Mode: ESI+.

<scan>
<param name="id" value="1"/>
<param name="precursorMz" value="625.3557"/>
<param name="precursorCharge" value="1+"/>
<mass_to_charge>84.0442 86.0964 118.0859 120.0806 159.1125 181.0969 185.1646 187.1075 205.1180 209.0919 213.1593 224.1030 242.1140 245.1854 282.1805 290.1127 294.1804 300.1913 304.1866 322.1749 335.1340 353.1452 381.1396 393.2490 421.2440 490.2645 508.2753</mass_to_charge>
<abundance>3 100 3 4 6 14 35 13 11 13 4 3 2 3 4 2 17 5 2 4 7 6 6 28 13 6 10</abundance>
<assignment>"" "C5H12N+" "" "" "C7H15N2O2+" "C9H13N2O2+" "C10H21N2O+" "C8H15N2O3+" "C8H17N2O4+" "C10H13N2O3+" "C11H21N2O2+" "" "" "" "C14H24N3O3+" "" "C15H24N3O3+" "C14H26N3O4+" "" "" "" "C15H21N4O6+" "C16H21N4O7+" "" "" "C24H36N5O6+" "C24H38N5O7+"</assignment>
</scan>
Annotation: Tentative composition C29H49N6O9+. This ion alone may not settle the call. (p = 0.52). RT 157 s.

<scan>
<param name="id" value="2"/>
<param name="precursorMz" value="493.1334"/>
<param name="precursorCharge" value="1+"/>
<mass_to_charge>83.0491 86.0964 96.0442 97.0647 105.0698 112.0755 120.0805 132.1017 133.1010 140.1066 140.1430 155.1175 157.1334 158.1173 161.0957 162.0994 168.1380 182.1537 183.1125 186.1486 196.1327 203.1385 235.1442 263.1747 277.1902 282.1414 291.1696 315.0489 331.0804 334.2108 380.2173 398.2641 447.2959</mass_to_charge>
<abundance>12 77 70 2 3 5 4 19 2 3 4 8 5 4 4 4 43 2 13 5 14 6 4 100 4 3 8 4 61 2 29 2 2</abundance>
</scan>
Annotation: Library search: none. No formula scored well. Precursor loses C6H10O5 to 331.0804. Small ions: 168.1380 C10H18NO+, 157.1334 C8H17N2O+, 155.1175 C8H15N2O+, 132.1017 C6H14NO2+, 96.0442 C5H6NO+, 86.0964 C5H12N+, 83.0491 C5H7O+. Commonly read as 86.0964 (leucine or isoleucine immonium), though other structures fit. RT 157 s.

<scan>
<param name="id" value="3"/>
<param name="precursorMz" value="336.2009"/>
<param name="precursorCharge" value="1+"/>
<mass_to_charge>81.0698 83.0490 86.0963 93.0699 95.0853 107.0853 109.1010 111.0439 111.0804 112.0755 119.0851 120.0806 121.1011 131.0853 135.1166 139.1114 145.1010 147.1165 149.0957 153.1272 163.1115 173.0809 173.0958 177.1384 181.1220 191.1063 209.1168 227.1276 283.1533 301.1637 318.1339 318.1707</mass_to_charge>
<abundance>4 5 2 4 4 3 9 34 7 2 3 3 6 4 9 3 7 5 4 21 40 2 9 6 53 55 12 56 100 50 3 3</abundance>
<assignment>"" "C5H7O+" "" "C7H9+" "" "" "C8H13+" "C6H7O2+" "C7H11O+" "" "" "" "C9H13+" "" "C10H15+" "" "C11H13+" "C11H15+" "" "C10H17O+" "C11H15O+" "" "C12H13O+" "" "C11H17O2+" "C12H15O2+" "C12H17O3+" "C12H19O4+" "C15H23O5+ loss of 2 H2O + NH3" "C15H25O6+ loss of H2O + NH3" "" ""</assignment>
</scan>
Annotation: Tentatively the lipid MG 12:2;O3 (C15H26O7, [M+NH4]+). (p = 0.51). RT 158 s.

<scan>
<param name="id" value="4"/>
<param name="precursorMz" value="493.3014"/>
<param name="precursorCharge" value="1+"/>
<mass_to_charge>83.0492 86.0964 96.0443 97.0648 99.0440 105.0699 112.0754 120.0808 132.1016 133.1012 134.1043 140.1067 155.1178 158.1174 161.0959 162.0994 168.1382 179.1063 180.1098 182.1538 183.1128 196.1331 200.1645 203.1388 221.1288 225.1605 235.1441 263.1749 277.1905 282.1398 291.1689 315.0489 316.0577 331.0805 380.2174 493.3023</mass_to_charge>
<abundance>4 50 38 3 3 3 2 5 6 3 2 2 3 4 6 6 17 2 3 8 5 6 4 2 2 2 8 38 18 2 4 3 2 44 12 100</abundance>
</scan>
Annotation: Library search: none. No formula scored well. Small ions: 168.1382 C10H18NO+, 158.1174 C8H16NO2+, 155.1178 C8H15N2O+, 133.1012 C10H13+, 132.1016 C6H14NO2+, 120.0808 C8H10N+, 105.0699 C8H9+, 99.0440 C5H7O2+, 97.0648 C6H9O+, 96.0443 C5H6NO+, 86.0964 C5H12N+, 83.0492 C5H7O+. Commonly read as 86.0964 (leucine or isoleucine immonium), though other structures fit. RT 159 s.

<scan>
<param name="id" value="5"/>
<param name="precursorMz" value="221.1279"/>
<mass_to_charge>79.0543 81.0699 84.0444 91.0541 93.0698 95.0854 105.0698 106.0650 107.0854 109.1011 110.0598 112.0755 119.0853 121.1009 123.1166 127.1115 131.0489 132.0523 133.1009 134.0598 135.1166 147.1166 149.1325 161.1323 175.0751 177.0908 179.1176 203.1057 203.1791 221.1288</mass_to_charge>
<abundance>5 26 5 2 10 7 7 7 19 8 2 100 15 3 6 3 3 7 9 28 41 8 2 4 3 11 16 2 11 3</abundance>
<assignment>"C6H7+" "C6H9+" "C4H6NO+" "" "C7H9+" "C7H11+" "C8H9+" "C7H8N+" "C8H11+" "C8H13+" "" "C6H10NO+" "C9H11+" "" "C9H15+ loss of C3H2N2O2" "" "" "" "C10H13+ loss of C2H4N2O2" "C8H8NO+ loss of C4H9NO" "C10H15+ loss of C2H2N2O2" "C11H15+ loss of CH2N2O2" "" "" "" "C11H13O2+ loss of CH4N2" "C10H15N2O+ loss of C2H2O" "" "" "precursor"</assignment>
</scan>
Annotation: Tentative composition C12H17N2O2+. (p = 0.88). RT 159 s.

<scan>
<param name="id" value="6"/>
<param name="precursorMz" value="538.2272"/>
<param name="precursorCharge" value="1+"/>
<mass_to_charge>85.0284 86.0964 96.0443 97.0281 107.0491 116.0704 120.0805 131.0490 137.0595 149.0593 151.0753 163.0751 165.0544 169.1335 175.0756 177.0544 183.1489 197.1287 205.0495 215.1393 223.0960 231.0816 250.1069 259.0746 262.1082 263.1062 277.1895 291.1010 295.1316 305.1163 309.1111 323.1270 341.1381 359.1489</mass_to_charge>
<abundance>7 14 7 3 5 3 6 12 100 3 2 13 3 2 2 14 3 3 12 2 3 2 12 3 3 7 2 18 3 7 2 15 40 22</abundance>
<assignment>"C4H5O2+" "" "" "" "C7H7O+" "" "" "C9H7O+" "C8H9O2+" "" "" "C10H11O2+" "" "" "" "C10H9O3+" "" "" "C11H9O4+" "" "" "" "C13H16NO4+" "" "" "C18H15O2+" "" "C19H15O3+" "" "" "" "" "C20H21O5+" "C20H23O6+"</assignment>
</scan>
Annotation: Tentatively Matairesinoside, COc1cc(CC2COC(=O)C2Cc2ccc(OC3OC(CO)C(O)C(O)C3O)c(OC)c2)ccc1O or a related isomer (C26H32O11, [M+NH4]+). Likely class: Lignan glycosides. (p = 0.51). RT 159 s.
Candidates for C26H32O11 [M+NH4]+, with the chance of each: 51% Matairesinoside, COc1cc(CC2COC(=O)C2Cc2ccc(OC3OC(CO)C(O)C(O)C3O)c(OC)c2)ccc1O | 8% Styraxlignolide d, COc1cc(CC2C(=O)OCC2Cc2ccc(OC3OC(CO)C(O)C(O)C3O)c(OC)c2)ccc1O | 41% other

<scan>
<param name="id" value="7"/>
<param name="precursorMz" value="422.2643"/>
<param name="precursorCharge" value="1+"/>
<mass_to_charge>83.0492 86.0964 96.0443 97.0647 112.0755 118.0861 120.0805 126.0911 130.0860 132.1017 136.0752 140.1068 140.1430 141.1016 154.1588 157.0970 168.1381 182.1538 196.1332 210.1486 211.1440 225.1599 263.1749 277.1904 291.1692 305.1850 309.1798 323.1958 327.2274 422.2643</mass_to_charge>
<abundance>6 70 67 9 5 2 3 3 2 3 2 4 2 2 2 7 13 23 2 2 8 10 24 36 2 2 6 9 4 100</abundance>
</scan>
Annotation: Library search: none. Tentative formulas, best first: C22H36N3O5+ (100% of fragment height). If right, neutral C22H35N3O5, [M+H]+. If C22H36N3O5+: main product ions: 327.2274 C17H31N2O4+, 323.1958 C17H27N2O4+, 309.1798 C16H25N2O4+, 277.1904 C16H25N2O2+, 263.1749 C15H23N2O2+, 225.1599 C12H21N2O2+, 211.1440 C11H19N2O2+, 182.1538 C11H20NO+, 168.1381 C10H18NO+, 157.0970 C7H13N2O2+, 140.1068 C8H14NO+, 126.0911 C7H12NO+, 120.0805 C8H10N+, 112.0755 C6H10NO+, 97.0647 C6H9O+, 96.0443 C5H6NO+, 86.0964 C5H12N+, 83.0492 C5H7O+. RT 160 s.

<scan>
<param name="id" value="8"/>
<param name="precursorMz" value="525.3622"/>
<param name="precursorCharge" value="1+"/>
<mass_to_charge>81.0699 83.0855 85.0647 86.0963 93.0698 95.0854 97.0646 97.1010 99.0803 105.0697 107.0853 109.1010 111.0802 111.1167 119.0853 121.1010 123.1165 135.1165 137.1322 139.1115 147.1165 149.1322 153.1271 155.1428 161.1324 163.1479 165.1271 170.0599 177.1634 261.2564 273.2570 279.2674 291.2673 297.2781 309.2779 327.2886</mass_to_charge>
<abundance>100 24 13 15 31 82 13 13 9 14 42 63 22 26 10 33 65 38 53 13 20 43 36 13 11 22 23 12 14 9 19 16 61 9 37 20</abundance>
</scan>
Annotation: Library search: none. No formula scored well. Small ions: 165.1271 C11H17O+, 163.1479 C12H19+, 161.1324 C12H17+, 155.1428 C10H19O+, 153.1271 C10H17O+, 149.1322 C11H17+, 147.1165 C11H15+, 139.1115 C9H15O+, 137.1322 C10H17+, 135.1165 C10H15+, 123.1165 C9H15+, 121.1010 C9H13+, 119.0853 C9H11+, 111.1167 C8H15+, 111.0802 C7H11O+, 109.1010 C8H13+, 107.0853 C8H11+, 105.0697 C8H9+, 99.0803 C6H11O+, 97.1010 C7H13+, 97.0646 C6H9O+, 95.0854 C7H11+, 93.0698 C7H9+, 86.0963 C5H12N+, 85.0647 C5H9O+, 83.0855 C6H11+, 81.0699 C6H9+. Commonly read as 86.0963 (leucine or isoleucine immonium), though other structures fit. RT 164 s.

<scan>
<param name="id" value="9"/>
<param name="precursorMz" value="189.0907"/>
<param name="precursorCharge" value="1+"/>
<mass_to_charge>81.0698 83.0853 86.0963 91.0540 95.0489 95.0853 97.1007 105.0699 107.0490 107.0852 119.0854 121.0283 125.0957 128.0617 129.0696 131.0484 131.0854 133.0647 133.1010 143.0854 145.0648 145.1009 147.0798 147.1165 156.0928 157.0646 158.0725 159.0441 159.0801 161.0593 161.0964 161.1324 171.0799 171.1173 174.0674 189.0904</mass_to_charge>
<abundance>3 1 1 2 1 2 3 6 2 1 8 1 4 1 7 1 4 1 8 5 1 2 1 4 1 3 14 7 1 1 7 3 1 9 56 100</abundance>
<assignment>"C6H9+" "" "" "" "" "" "" "C8H9+ loss of C4H4O2" "" "" "C9H11+ loss of C3H2O2" "" "" "" "C10H9+ loss of C2H4O2" "" "C10H11+ loss of C2H2O2" "" "C10H13+ loss of C2O2" "C11H11+ loss of CH2O2" "" "" "" "" "" "C11H9O+ loss of CH4O" "C11H10O+•" "C10H7O2+ loss of C2H6" "" "" "C11H13O+ loss of CO" "" "" "" "C11H10O2+•" "precursor"</assignment>
</scan>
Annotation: Ion formula C12H13O2+; adduct and structure open. A better scan would help confirm this. (p = 0.98). RT 172 s.

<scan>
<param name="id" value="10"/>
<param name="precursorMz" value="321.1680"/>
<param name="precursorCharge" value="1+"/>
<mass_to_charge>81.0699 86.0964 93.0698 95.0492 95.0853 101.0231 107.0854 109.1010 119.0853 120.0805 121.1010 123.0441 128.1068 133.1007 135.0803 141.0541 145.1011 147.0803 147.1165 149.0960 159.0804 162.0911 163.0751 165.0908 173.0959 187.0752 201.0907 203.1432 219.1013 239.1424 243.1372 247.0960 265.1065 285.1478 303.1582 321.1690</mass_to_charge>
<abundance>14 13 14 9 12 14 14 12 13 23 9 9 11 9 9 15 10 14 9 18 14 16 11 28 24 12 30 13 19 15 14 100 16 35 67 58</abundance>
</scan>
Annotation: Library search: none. No formula scored well. Precursor loses H2O to 303.1582, 2 H2O to 285.1478, C4H8 to 265.1065. Small ions: 149.0960 C10H13O+, 147.1165 C11H15+, 145.1011 C11H13+, 141.0541 C7H9O3+, 135.0803 C9H11O+, 133.1007 C10H13+, 128.1068 C7H14NO+, 123.0441 C7H7O2+, 121.1010 C9H13+, 120.0805 C8H10N+, 119.0853 C9H11+, 109.1010 C8H13+, 107.0854 C8H11+, 101.0231 C4H5O3+, 95.0853 C7H11+, 95.0492 C6H7O+, 93.0698 C7H9+, 86.0964 C5H12N+, 81.0699 C6H9+. Commonly read as 120.0805 (phenylalanine immonium), though other structures fit. RT 174 s.

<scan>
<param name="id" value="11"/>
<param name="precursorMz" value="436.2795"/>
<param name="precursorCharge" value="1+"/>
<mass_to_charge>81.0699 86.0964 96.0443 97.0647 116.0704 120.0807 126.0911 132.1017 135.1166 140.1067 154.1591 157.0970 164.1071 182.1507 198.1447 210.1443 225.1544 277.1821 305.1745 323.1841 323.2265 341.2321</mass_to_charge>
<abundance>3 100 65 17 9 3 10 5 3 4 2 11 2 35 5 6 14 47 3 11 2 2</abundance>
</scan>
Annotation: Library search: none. Tentative formulas, best first: C23H38N3O5+ (83% of fragment height). Small ions: 157.0970 C7H13N2O2+, 126.0911 C7H12NO+, 116.0704 C5H10NO2+, 97.0647 C6H9O+, 96.0443 C5H6NO+, 86.0964 C5H12N+. Commonly read as 86.0964 (leucine or isoleucine immonium), though other structures fit. RT 175 s.

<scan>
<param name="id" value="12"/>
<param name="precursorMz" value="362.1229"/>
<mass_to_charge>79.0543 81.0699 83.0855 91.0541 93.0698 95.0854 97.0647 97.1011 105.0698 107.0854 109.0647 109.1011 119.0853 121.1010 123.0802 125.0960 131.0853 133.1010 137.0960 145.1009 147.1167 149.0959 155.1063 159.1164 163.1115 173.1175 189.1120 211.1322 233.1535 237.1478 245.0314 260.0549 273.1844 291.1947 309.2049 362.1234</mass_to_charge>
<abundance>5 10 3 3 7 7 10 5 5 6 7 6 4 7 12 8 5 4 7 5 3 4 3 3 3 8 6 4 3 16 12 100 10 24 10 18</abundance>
<assignment>"C6H7+" "C6H9+" "" "" "C7H9+" "C7H11+" "C6H9O+" "C7H13+" "C8H9+" "C8H11+" "C7H9O+" "C8H13+" "C9H11+" "C9H13+" "C8H11O+" "C8H13O+" "C10H11+" "" "C9H13O+" "C11H13+" "" "" "" "" "" "" "" "" "" "" "C12H7NO5+•" "C13H10NO5+" "" "" "" "precursor"</assignment>
</scan>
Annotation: Tentative composition C18H20NO7+. (p = 0.52). RT 176 s.

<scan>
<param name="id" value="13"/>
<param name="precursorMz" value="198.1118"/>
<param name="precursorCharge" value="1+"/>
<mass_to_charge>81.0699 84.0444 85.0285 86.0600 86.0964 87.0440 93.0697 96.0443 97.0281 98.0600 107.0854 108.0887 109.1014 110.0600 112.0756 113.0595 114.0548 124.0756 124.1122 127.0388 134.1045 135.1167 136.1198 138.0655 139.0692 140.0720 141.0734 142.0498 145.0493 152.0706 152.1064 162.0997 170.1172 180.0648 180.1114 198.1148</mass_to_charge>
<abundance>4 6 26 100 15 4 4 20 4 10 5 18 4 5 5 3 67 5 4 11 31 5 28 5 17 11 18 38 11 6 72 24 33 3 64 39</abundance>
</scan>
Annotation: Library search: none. Tentative formulas, best first: C10H16NO3+ (59% of fragment height). If right, neutral C10H15NO3, [M+H]+. If C10H16NO3+: main product ions: 170.1172 C9H16NO2+, 152.1064 C9H14NO+, 152.0706 C8H10NO2+, 142.0498 C6H8NO3+, 127.0388 C6H7O3+, 124.0756 C7H10NO+, 114.0548 C5H8NO2+, 112.0756 C6H10NO+, 110.0600 C6H8NO+, 107.0854 C8H11+, 98.0600 C5H8NO+, 97.0281 C5H5O2+, 96.0443 C5H6NO+, 87.0440 C4H7O2+, 86.0964 C5H12N+, 86.0600 C4H8NO+, 85.0285 C4H5O2+, 84.0444 C4H6NO+, 81.0699 C6H9+. Precursor loses CO to 170.1172, CH2O2 to 152.1064, C4H8 to 142.0498. RT 186 s.

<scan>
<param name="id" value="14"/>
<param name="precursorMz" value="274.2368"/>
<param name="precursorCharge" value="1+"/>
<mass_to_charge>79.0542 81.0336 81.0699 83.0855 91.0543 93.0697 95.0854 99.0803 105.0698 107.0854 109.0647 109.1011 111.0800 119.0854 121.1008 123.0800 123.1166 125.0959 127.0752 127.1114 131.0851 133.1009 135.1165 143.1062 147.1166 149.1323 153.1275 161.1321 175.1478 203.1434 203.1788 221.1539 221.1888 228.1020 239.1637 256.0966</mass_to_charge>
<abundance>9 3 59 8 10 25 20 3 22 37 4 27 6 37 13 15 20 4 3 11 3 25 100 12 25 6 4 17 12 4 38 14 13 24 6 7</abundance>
<assignment>"C6H7+" "" "C6H9+" "C6H11+" "C7H7+" "C7H9+" "C7H11+" "" "C8H9+" "C8H11+" "" "C8H13+" "C7H11O+" "C9H11+" "C9H13+" "C8H11O+" "C9H15+" "" "" "C8H15O+" "" "C10H13+" "C10H15+" "C8H15O2+" "C11H15+" "C11H17+" "" "C12H17+" "C13H19+ loss of C2H13NO3" "" "C15H23+ loss of H9NO3" "" "C15H25O+ loss of 2 H2O + NH3" "" "" ""</assignment>
</scan>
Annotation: Likely formula C15H28O3 ([M+NH4]+, ion C15H32NO3+). (p = 0.80). RT 189 s.

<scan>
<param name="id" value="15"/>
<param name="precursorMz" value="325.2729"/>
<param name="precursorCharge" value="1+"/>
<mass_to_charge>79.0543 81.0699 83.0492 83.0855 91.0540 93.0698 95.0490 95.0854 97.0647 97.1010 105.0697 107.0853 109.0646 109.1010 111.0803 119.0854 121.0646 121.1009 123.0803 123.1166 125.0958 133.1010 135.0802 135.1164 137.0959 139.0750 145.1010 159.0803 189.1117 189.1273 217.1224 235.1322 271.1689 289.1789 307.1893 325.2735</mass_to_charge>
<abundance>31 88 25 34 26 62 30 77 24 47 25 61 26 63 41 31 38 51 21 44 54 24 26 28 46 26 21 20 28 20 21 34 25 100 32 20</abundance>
<assignment>"C6H7+" "C6H9+" "C5H7O+" "C6H11+" "C7H7+" "C7H9+" "C6H7O+" "C7H11+" "C6H9O+" "C7H13+" "C8H9+" "C8H11+" "C7H9O+" "C8H13+" "C7H11O+" "C9H11+" "C8H9O+" "C9H13+" "C8H11O+" "C9H15+" "C8H13O+" "C10H13+" "C9H11O+" "C10H15+" "C9H13O+" "C8H11O2+" "C11H13+" "" "" "" "" "" "" "" "" "precursor"</assignment>
</scan>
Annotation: Tentative composition C20H37O3+. (p = 0.82). RT 190 s.

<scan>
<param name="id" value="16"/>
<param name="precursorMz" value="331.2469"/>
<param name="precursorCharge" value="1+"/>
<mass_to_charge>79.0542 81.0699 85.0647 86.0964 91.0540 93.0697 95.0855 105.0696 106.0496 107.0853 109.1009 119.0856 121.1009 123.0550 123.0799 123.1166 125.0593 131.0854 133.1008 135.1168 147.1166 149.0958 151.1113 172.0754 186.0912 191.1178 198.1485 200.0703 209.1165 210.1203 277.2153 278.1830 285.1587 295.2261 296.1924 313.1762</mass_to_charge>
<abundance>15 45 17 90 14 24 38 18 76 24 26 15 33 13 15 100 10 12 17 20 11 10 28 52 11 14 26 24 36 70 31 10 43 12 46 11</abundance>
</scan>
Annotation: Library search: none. No formula scored well. Precursor loses 2 H2O to 295.2261, 3 H2O to 277.2153. Small ions: 147.1166 C11H15+, 135.1168 C10H15+, 133.1008 C10H13+, 131.0854 C10H11+, 125.0593 C7H9O2+, 123.1166 C9H15+, 123.0799 C8H11O+, 123.0550 C6H7N2O+, 121.1009 C9H13+, 119.0856 C9H11+, 109.1009 C8H13+, 107.0853 C8H11+, 106.0496 C3H8NO3+, 105.0696 C8H9+, 95.0855 C7H11+, 93.0697 C7H9+, 91.0540 C7H7+, 86.0964 C5H12N+, 85.0647 C5H9O+, 81.0699 C6H9+, 79.0542 C6H7+. Commonly read as 86.0964 (leucine or isoleucine immonium), though other structures fit. RT 192 s.

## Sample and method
Instrument: Q Exactive
Method: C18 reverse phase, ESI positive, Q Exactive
Extract: methanol-water (1:1)
Material: tea stain extract
Run type: standard
Data set: phase2 1000 teeth
Accession: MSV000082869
